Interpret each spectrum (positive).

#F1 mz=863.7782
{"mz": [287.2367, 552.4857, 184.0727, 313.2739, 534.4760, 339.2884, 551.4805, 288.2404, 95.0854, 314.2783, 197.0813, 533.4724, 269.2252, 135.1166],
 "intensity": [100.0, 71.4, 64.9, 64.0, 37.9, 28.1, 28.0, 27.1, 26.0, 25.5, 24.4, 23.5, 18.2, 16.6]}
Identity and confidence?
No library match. No confident formula. Small ions: 135.1166 C10H15+, 95.0854 C7H11+. Retention time: 70.4 min.

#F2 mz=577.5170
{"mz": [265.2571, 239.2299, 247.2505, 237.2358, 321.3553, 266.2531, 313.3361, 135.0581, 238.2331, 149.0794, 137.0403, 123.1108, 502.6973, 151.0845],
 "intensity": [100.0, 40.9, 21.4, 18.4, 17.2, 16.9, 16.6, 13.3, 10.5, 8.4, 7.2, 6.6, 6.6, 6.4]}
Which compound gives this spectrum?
Composition C37H69O4+; not identified further. A better scan would help confirm this. Much of the strong signal is not assigned to this ion. Retention time: 70.4 min.

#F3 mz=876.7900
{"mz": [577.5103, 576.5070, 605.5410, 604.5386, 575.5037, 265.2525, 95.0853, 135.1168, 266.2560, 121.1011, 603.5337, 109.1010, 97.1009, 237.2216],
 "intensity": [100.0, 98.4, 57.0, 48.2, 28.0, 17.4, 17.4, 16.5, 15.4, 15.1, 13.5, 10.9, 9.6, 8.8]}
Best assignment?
Ion formula probably C55H104NO6+. What was isolated is the M+2 isotope of that ion. Retention time: 70.4 min.

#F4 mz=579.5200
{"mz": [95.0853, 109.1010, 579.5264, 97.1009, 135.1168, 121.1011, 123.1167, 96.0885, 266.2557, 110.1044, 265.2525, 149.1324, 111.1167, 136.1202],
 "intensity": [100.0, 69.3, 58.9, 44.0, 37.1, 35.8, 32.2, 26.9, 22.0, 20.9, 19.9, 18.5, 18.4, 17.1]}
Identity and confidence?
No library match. No confident formula. Small ions: 149.1324 C11H17+, 135.1168 C10H15+, 123.1167 C9H15+, 121.1011 C9H13+, 111.1167 C8H15+, 109.1010 C8H13+, 97.1009 C7H13+, 95.0853 C7H11+. Retention time: 70.4 min.

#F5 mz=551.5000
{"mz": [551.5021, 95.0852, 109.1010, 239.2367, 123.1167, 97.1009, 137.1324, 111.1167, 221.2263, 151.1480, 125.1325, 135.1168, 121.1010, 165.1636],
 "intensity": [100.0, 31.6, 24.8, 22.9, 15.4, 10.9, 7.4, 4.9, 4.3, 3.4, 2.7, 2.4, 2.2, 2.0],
 "annotation": ["precursor", "C7H11+", "C8H13+", "C16H31O+", "C9H15+", "C7H13+", "C10H17+", "C8H15+", "C16H29+", "C11H19+", "C9H17+", "C10H15+", "C9H13+", "C12H21+"]}
What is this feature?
Composition C35H67O4+; not identified further. Estimated probability 1.00. Retention time: 70.6 min.

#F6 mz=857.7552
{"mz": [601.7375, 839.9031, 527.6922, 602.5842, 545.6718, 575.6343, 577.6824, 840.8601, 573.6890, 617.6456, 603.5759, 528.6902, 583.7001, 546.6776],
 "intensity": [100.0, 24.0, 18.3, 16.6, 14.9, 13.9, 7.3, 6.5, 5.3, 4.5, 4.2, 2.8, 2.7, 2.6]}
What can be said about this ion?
Ion formula probably C55H101O6+. A better scan would help confirm this. Retention time: 70.6 min.

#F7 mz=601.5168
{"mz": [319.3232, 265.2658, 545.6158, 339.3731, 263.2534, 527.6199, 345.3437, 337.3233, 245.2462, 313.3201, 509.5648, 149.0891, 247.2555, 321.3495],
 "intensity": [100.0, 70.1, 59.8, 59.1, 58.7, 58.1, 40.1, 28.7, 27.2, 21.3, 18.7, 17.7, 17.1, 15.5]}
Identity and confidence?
Ion formula probably C39H69O4+. A better scan would help confirm this. Much of the strong signal is not assigned to this ion. Retention time: 70.8 min.

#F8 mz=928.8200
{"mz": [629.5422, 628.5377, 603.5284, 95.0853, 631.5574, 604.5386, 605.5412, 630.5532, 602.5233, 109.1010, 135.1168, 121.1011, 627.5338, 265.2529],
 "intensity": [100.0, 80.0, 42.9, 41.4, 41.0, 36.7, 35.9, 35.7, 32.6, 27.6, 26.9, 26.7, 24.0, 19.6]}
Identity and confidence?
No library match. No confident formula. Small ions: 135.1168 C10H15+, 121.1011 C9H13+, 109.1010 C8H13+, 95.0853 C7H11+. Retention time: 70.8 min.

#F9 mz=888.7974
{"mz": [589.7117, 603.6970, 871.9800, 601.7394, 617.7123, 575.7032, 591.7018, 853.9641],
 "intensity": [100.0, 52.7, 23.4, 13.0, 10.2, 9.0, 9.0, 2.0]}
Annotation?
Composition C56H106NO6+; not identified further. A better scan would help confirm this. Retention time: 70.8 min.

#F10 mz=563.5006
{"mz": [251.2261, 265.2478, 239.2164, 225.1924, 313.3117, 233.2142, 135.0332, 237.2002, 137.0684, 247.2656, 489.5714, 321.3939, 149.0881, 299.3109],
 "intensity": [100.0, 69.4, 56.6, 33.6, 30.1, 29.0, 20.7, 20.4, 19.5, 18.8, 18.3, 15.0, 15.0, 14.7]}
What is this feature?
Composition C36H67O4+; not identified further. A better scan would help confirm this. Much of the strong signal is not assigned to this ion. Retention time: 70.8 min.

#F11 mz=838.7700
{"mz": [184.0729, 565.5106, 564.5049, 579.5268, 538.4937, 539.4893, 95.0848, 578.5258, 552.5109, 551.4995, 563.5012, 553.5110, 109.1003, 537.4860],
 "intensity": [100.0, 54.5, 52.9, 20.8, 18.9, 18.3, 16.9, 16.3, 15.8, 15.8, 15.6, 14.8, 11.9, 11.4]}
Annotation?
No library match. No confident formula. Small ions: 109.1003 C8H13+, 95.0848 C7H11+. Retention time: 70.8 min.

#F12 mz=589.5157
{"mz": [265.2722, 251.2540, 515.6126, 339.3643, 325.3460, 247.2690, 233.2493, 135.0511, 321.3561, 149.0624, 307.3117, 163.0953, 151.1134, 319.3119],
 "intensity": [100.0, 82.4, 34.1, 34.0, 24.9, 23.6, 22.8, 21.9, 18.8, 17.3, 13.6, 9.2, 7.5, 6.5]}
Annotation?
Composition C38H69O4+; not identified further. A better scan would help confirm this. Much of the strong signal is not assigned to this ion. Retention time: 70.9 min.

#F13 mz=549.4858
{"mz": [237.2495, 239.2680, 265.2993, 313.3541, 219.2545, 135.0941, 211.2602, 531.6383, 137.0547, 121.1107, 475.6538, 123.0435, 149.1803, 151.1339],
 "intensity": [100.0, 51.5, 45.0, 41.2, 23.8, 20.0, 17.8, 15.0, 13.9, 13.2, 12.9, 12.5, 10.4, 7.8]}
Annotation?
Composition C35H65O4+; not identified further. A better scan would help confirm this. Much of the strong signal is not assigned to this ion. Retention time: 70.9 min.

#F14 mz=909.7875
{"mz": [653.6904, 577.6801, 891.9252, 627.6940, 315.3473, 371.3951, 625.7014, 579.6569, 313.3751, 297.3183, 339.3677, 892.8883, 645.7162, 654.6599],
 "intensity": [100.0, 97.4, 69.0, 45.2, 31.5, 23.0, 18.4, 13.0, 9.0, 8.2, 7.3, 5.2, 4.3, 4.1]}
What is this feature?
Ion formula probably C59H105O6+. A better scan would help confirm this. Retention time: 71.0 min.

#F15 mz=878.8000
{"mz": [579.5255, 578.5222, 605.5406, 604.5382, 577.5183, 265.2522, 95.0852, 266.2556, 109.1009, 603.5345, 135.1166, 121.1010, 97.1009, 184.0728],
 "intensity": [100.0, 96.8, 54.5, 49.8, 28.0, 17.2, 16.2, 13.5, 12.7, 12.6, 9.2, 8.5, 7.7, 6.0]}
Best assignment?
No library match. No confident formula. Small ions: 135.1166 C10H15+, 121.1010 C9H13+, 109.1009 C8H13+, 97.1009 C7H13+, 95.0852 C7H11+. Retention time: 71.1 min.

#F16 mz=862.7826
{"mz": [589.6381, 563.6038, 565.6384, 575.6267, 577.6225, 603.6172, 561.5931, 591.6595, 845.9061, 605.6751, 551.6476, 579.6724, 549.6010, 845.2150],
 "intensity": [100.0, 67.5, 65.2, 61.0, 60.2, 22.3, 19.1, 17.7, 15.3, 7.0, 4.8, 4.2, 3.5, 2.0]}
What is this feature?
Ion formula probably C54H104NO6+. A better scan would help confirm this. Retention time: 71.1 min.

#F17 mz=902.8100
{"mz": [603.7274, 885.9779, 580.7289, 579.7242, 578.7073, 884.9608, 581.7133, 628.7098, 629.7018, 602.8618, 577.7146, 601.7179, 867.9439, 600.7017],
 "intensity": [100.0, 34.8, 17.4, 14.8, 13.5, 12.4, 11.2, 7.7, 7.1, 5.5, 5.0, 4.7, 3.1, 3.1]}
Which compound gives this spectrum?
Composition C57H108NO6+; not identified further. A better scan would help confirm this. Retention time: 71.1 min.

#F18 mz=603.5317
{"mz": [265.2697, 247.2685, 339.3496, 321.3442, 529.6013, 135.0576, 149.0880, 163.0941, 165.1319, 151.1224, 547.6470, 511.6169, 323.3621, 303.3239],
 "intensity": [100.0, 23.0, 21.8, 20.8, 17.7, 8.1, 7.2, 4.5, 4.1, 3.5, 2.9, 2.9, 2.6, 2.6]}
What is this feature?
Composition C39H71O4+; not identified further. A better scan would help confirm this. Much of the strong signal is not assigned to this ion. Retention time: 71.1 min.

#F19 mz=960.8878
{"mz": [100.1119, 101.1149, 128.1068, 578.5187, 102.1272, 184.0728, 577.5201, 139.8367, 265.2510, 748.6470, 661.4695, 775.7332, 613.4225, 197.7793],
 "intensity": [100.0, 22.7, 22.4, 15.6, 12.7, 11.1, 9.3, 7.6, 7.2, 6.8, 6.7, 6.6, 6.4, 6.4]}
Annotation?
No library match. No confident formula. Small ions: 102.1272 C6H16N+, 100.1119 C6H14N+. Retention time: 71.3 min.

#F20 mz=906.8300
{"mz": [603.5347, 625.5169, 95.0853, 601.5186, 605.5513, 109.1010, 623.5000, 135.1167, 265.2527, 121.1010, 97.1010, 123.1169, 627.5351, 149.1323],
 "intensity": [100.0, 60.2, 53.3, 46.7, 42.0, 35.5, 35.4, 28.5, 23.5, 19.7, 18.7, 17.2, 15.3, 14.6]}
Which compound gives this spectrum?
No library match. No confident formula. Small ions: 149.1323 C11H17+, 135.1167 C10H15+, 123.1169 C9H15+, 121.1010 C9H13+, 109.1010 C8H13+, 97.1010 C7H13+, 95.0853 C7H11+. Retention time: 71.4 min.

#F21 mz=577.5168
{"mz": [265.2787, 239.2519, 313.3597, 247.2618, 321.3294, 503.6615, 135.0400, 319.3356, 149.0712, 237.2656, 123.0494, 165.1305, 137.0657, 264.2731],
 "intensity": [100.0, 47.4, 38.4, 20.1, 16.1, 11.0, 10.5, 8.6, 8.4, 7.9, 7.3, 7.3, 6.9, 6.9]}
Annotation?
Composition C37H69O4+; not identified further. A better scan would help confirm this. Much of the strong signal is not assigned to this ion. Retention time: 71.4 min.

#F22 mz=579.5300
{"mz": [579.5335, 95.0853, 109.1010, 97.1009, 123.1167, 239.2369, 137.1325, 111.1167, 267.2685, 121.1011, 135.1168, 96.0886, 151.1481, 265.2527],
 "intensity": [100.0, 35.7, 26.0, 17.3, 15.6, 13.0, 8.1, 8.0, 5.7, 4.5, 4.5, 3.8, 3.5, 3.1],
 "annotation": ["precursor", "C7H11+", "C8H13+", "C7H13+", "C9H15+", "C16H31O+", "C10H17+", "C8H15+", "C18H35O+", "C9H13+", "C10H15+", "", "C11H19+", "C18H33O+"]}
Annotation?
Ion formula probably C37H71O4+. A better scan would help confirm this. Estimated probability 0.53. Retention time: 71.4 min.

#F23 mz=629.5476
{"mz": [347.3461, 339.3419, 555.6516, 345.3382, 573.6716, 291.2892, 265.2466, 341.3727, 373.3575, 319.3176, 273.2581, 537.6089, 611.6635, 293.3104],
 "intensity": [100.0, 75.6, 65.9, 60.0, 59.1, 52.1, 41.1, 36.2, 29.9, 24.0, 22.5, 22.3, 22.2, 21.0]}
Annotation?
Composition C41H73O4+; not identified further. A better scan would help confirm this. Much of the strong signal is not assigned to this ion. Retention time: 71.5 min.

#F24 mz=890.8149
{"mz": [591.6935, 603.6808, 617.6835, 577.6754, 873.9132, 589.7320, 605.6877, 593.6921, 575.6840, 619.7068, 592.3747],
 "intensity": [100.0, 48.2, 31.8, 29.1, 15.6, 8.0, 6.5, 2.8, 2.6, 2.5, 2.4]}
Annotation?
Composition C56H108NO6+; not identified further. A better scan would help confirm this. Retention time: 71.5 min.

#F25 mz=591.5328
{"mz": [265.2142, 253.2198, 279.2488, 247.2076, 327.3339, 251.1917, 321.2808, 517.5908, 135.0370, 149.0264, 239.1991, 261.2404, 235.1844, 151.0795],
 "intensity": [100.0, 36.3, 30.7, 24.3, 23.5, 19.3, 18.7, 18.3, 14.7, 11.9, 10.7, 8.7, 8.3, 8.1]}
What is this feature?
Composition C38H71O4+; not identified further. A better scan would help confirm this. Retention time: 71.5 min.

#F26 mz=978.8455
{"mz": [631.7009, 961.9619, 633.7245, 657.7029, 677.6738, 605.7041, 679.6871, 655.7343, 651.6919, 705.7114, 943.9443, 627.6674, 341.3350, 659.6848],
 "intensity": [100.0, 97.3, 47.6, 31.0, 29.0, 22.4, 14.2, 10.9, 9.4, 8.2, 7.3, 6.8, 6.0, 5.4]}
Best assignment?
Ion formula probably C63H112NO6+. Retention time: 71.6 min.

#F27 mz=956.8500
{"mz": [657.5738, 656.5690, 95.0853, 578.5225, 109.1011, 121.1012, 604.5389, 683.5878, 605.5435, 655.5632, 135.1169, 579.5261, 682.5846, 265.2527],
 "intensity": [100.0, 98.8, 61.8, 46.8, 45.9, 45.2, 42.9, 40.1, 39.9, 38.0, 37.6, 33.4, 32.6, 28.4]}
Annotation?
Ion formula probably C61H112NO6+. What was isolated is the M+2 isotope of that ion. Estimated probability 0.77. Retention time: 71.6 min.

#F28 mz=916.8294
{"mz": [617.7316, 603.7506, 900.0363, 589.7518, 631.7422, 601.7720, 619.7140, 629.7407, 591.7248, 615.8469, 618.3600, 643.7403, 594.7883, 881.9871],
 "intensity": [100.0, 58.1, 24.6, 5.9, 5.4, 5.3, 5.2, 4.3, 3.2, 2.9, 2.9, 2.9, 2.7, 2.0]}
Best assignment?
Ion formula probably C58H110NO6+. Retention time: 71.6 min.

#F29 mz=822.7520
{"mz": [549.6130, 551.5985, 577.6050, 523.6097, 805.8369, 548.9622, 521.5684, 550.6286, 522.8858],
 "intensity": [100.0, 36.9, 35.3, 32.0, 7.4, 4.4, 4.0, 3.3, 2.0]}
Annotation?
Composition C51H100NO6+; not identified further. A better scan would help confirm this. Retention time: 71.6 min.

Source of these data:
Species: Papio anubis
MS platform: LTQ Orbitrap Velos (Thermo Scientific)
Study design: Study of how moderate maternal nutrient restriction causing intrauterine growth restriction affects fetal baboon cardiac tissue. Lipidomics of fetal heart tissue was done, with fetuses from control-fed or 70% diet-restricted mothers.
Material: fetal cardiac tissue
Dataset: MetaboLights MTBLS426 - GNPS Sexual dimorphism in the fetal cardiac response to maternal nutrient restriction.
